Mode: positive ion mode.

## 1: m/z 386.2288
386.229: 10000 = C18H32N3O6+ (precursor), 110.072: 4070 = C5H8N3+, 340.224: 1636 = C17H30N3O4+, 156.077: 1261 = C6H10N3O2+, 112.087: 1012 = C5H10N3+
95.061: 911 = C5H7N2+, 247.830: 685, 247.875: 654, 215.093: 610 = C10H15O5+, 86.097: 601 = C5H12N+
358.430: 565, 284.715: 565, 57.056: 496, 56.931: 419
ID: Tentative composition C18H32N3O6+. Class: Carboxylic acids and derivatives. (p = 0.62). RT 90 s.

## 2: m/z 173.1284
154.123: 10000, 86.097: 7891 = C5H12N+, 128.107: 7852 = C7H14NO+, 87.056: 6079 = C3H7N2O+, 173.130: 5068 = C8H17N2O2+ (precursor)
109.102: 4775, 56.050: 4724 = C3H6N+, 60.045: 3892 = C2H6NO+, 69.071: 2690 = C5H9+, 150.014: 2566
155.126: 2025, 67.055: 2008 = C5H7+, 145.101: 1974, 131.086: 1879, 122.020: 1394
119.086: 1364, 146.060: 1354, 70.029: 1318 = C3H4NO+, 93.071: 1273 = C7H9+, 84.081: 1213 = C5H10N+
91.055: 1129 = C7H7+, 110.105: 1060
ID: Ion formula C8H17N2O2+; adduct and structure open. Class: Carboxylic acids and derivatives. (p = 0.99). RT 157 s.

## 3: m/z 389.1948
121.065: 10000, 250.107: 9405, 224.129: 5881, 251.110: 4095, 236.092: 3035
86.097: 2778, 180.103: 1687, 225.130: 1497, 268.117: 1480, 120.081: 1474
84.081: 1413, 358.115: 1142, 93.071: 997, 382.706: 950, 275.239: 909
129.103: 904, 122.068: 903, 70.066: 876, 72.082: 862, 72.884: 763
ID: Small ions: 129.103 C6H13N2O+, 121.065 C8H9O+, 120.081 C8H10N+, 93.071 C7H9+, 86.097 C5H12N+, 84.081 C5H10N+, 70.066 C4H8N+. Commonly read as 86.097 (leucine or isoleucine immonium), though other structures fit. Formula: undetermined. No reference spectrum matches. RT 179 s.

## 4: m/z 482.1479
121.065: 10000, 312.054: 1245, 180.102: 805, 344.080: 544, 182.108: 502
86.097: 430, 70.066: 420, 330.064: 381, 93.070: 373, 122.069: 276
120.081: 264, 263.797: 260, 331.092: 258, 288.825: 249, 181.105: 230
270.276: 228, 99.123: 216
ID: Small ions: 121.065 C8H9O+. Candidate ion formulas, none certain: C22H28NO9S+, score 0.41. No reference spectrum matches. RT 206 s.

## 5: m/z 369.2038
369.204: 10000 = C21H30NaO4+ (precursor), 81.071: 2012 = C6H9+, 351.232: 1741, 93.070: 1577 = C7H9+, 147.117: 1444 = C11H15+
157.101: 1398 = C12H13+, 171.117: 1338 = C13H15+, 95.086: 1332 = C7H11+, 119.086: 1273 = C9H11+, 159.118: 1131 = C12H15+
333.221: 1058, 105.071: 1027 = C8H9+, 213.165: 1025 = C16H21+, 173.097: 1012 = C12H13O+, 67.055: 1002 = C5H7+
133.101: 1000 = C10H13+, 107.086: 995 = C8H11+, 115.075: 968 = C6H11O2+, 145.101: 934 = C11H13+, 173.133: 931 = C13H17+
109.102: 820 = C8H13+, 131.086: 803 = C10H11+
ID: Tentative composition C21H30NaO4+. (p = 0.84). RT 295 s.
Chance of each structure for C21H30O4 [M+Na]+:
- 0.10 Algestone, CC(=O)C1(O)C(O)CC2C3CCC4=CC(=O)CCC4(C)C3CCC21C
- 0.90 none of these

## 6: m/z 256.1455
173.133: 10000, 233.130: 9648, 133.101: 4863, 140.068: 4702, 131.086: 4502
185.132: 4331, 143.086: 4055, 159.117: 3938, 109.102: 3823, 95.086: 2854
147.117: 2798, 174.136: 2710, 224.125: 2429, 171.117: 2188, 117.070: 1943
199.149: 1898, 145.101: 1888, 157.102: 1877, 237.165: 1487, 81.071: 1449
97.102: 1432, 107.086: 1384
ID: Small ions: 173.133 C13H17+, 171.117 C13H15+, 159.117 C12H15+, 157.102 C12H13+, 147.117 C11H15+, 145.101 C11H13+, 143.086 C11H11+, 133.101 C10H13+, 131.086 C10H11+, 117.070 C9H9+, 109.102 C8H13+, 107.086 C8H11+, 97.102 C7H13+, 95.086 C7H11+. Formula: undetermined. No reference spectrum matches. RT 349 s.

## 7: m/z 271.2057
271.206: 10000 = C19H27O+ (precursor), 167.034: 7843, 173.133: 6190 = C13H17+, 131.049: 5872 = C9H7O+, 253.194: 5136
95.086: 3574 = C7H11+, 213.164: 3245 = C16H21+, 147.117: 2997 = C11H15+, 189.128: 2850 = C13H17O+, 107.086: 2639 = C8H11+
159.117: 2215 = C12H15+, 161.132: 2132 = C12H17+, 81.071: 2109 = C6H9+, 201.127: 1855 = C14H17O+, 145.101: 1725 = C11H13+
199.148: 1637 = C15H19+, 171.117: 1576 = C13H15+, 211.148: 1274 = C16H19+, 175.112: 1261 = C12H15O+, 131.086: 1180 = C10H11+
73.014: 853
ID: Ion formula C19H27O+; adduct and structure open. (p = 1.00). RT 360 s.

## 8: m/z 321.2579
321.258: 10000 = C24H33+ (precursor), 159.117: 1064 = C12H15+, 211.149: 1049 = C16H19+, 173.133: 1019 = C13H17+, 145.102: 939 = C11H13+
105.070: 894 = C8H9+, 265.195: 751 = C20H25+, 81.071: 751 = C6H9+, 69.071: 625 = C5H9+, 107.086: 584 = C8H11+
109.102: 575 = C8H13+, 67.055: 529 = C5H7+, 123.117: 481 = C9H15+, 239.180: 464 = C18H23+, 95.086: 452 = C7H11+
121.101: 443 = C9H13+, 131.086: 442 = C10H11+, 147.117: 401 = C11H15+, 166.159: 376, 245.183: 352
183.119: 346, 53.066: 310
ID: Likely formula C24H36O2 ([M+H-2H2O]+, ion C24H33+). (p = 0.72). RT 365 s.
Chance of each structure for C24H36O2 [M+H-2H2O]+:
- 0.19 CC12CCC(O)CC1=CC(O)C1C2CCC2(C)C(C3=CCCC3)CCC12
- 0.06 CC#CC(C)(O)C1CCC2C3CC=C4CC(O)CCC4(C)C3CCC21C
- 0.04 C=CCC1(O)CC2C3CC=C4CC(O)CCC4(C)C3CCC2(C)C1=CC
- 0.71 none of these

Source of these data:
Organism or sample type: Rattus norvegicus
Instrument: Q Exactive
Time: time point 2
Material: feces
Method: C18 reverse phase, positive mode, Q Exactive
Strain: Sprague Dawley
Latitude and longitude as deposited: 42.06 N, 87.67 W
Treatment: control diet
Extract: methanol-water methanol-water (1:1)
Study: ONR Primary - Stool and Plasma
